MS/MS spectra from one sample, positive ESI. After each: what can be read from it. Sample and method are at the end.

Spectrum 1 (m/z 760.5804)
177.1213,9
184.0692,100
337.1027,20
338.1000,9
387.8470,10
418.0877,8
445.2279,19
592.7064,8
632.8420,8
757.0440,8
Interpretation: Ion formula probably C42H83NO8P+. tR 430 s.

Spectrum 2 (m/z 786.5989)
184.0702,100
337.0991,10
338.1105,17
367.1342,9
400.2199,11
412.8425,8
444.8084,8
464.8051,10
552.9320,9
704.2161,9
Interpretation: Ion formula probably C44H85NO8P+. tR 449 s.

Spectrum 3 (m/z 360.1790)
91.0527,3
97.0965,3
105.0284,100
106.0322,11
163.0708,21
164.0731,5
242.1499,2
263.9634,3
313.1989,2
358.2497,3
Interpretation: Ion formula probably C20H26NO5+. This ion alone may not settle the call. Much of the strong signal is not assigned to this ion. tR 459 s.

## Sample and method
Acquired on: maXis
Study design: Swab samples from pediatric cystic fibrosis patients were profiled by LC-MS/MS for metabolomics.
Sample: run type: blank; method: maXis LC-MS/MS
Data set: Pediatric CF samples
